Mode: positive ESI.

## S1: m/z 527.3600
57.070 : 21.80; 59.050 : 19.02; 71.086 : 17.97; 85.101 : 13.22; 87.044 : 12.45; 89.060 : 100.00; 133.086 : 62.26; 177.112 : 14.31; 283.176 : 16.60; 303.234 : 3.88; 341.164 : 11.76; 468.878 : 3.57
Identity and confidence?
By mass alone: 133.086 C6H13O3+, 89.060 C4H9O2+, 87.044 C4H7O2+, 85.101 C6H13+, 71.086 C5H11+, 59.050 C3H7O+, 57.070 C4H9+. Retention time: 11.7 min.

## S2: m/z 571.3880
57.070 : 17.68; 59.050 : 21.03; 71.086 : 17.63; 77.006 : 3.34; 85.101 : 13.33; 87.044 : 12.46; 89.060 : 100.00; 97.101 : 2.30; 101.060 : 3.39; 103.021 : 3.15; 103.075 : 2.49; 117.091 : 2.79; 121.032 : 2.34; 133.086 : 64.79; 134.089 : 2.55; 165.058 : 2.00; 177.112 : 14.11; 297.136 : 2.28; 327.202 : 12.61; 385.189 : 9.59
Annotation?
By mass alone: 133.086 C6H13O3+, 89.060 C4H9O2+, 87.044 C4H7O2+, 85.101 C6H13+, 71.086 C5H11+, 59.050 C3H7O+, 57.070 C4H9+. Retention time: 11.7 min.

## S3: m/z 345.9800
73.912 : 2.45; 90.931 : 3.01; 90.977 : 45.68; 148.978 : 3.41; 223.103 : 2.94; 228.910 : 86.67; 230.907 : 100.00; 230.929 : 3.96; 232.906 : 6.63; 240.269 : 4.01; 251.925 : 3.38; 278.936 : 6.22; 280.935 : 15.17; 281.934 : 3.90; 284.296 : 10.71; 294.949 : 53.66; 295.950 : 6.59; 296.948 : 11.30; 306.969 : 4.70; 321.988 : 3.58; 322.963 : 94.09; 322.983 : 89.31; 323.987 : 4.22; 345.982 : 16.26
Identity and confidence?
Likely inorganic or metal-containing ion. Retention time: 11.8 min.

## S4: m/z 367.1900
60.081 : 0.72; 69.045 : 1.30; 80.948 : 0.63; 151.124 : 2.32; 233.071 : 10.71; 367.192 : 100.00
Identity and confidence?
By mass alone: 151.124 C9H15N2+, 69.045 C3H5N2+, 60.081 C3H10N+. Retention time: 11.8 min.

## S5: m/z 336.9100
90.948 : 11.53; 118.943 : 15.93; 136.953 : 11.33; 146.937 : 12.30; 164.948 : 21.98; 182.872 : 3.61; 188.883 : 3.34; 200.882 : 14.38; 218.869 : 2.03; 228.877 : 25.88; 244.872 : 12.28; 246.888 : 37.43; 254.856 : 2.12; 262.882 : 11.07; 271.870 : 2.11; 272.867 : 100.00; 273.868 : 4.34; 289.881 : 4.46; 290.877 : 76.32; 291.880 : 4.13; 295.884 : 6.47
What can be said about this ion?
Likely inorganic or metal-containing ion. Retention time: 11.9 min.

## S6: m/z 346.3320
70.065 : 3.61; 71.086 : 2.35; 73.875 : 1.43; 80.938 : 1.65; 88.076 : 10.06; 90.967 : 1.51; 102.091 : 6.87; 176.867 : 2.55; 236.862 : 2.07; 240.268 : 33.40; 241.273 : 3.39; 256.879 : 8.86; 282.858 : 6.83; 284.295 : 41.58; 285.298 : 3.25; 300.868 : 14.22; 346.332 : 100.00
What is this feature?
Tentatively 2-[2-(2-hydroxyethoxy)ethyl-tetradecylamino]ethanol, CCCCCCCCCCCCCCN(CCO)CCOCCO or a related isomer (C20H43NO3, [M+H]+). Retention time: 11.9 min.
Chance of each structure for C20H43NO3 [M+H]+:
- 2-[2-(2-hydroxyethoxy)ethyl-tetradecylamino]ethanol, CCCCCCCCCCCCCCN(CCO)CCOCCO: 0.27
- other: 0.73
Assigned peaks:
- m/z 70.065 C4H8N+
- m/z 71.086 C5H11+
- m/z 88.076 C4H10NO+
- m/z 102.091 C5H12NO+
- m/z 240.268 C16H34N+
- m/z 284.295 C18H38NO+ (loss of C2H6O2)
- m/z 346.332 precursor

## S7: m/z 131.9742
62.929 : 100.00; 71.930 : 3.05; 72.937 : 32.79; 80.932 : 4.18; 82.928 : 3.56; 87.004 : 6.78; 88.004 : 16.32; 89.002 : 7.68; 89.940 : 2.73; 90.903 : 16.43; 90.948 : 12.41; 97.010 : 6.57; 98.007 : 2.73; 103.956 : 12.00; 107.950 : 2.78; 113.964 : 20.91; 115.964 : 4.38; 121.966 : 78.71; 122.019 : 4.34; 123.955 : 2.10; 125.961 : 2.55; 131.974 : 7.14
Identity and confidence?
Likely inorganic or metal-containing ion. Retention time: 11.9 min.

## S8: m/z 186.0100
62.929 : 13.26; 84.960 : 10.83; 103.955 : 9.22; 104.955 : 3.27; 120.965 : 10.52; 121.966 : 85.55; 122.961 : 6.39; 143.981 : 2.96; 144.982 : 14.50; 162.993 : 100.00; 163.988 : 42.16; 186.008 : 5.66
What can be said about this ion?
Likely inorganic or metal-containing ion. Retention time: 12.0 min.

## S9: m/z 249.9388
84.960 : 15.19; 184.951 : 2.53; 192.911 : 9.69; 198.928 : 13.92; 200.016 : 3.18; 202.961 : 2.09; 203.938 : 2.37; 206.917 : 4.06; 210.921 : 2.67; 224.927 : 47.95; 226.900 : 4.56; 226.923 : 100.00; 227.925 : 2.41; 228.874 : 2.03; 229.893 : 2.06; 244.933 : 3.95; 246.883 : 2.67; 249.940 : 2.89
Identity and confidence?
Likely inorganic or metal-containing ion. Retention time: 12.0 min.

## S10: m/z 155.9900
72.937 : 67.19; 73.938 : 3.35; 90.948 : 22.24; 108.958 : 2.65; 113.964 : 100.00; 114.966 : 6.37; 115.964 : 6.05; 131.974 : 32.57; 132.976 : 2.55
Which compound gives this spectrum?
Likely inorganic or metal-containing ion. Retention time: 12.0 min.

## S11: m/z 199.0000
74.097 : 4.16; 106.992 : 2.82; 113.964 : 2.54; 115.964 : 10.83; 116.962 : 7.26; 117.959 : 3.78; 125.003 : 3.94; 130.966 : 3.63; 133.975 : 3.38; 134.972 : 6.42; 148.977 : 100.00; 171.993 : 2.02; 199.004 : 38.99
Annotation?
Likely inorganic or metal-containing ion. Retention time: 12.0 min.

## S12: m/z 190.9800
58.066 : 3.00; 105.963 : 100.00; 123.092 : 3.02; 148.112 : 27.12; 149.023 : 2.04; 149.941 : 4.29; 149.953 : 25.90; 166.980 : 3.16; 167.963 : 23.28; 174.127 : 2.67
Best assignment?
Likely inorganic or metal-containing ion. Retention time: 12.1 min.

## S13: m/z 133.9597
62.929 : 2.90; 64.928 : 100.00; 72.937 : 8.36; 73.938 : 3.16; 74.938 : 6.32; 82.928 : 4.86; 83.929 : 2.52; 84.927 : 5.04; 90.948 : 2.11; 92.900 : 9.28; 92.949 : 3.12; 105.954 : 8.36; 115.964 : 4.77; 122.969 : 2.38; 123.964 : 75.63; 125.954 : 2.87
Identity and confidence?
Likely inorganic or metal-containing ion. Retention time: 12.1 min.

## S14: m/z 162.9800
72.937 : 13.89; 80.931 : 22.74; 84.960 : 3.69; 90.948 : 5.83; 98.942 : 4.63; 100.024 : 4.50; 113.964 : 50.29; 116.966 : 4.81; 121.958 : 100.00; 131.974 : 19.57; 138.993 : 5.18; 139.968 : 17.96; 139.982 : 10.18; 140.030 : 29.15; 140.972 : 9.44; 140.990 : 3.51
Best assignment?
Likely inorganic or metal-containing ion. Retention time: 12.1 min.

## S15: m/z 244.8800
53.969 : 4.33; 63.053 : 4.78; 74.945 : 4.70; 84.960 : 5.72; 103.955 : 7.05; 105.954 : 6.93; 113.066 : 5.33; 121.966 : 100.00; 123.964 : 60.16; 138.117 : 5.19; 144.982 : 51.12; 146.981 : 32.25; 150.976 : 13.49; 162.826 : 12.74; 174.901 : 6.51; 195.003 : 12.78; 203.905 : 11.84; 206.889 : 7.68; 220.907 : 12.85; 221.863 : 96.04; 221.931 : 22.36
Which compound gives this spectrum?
Likely inorganic or metal-containing ion. Retention time: 12.2 min.

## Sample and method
MS platform: Q Exactive
Study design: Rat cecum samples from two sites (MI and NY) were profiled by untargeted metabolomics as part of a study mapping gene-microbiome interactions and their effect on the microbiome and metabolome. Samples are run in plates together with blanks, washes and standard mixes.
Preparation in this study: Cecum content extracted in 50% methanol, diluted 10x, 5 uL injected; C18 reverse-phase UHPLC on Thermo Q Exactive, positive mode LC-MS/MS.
Material: standard mix
Method: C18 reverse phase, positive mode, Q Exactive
Run type: standard
Data set: CMI - SEED - Cecum Metabolomics
Keywords: rat, cecum, SEED, CMI
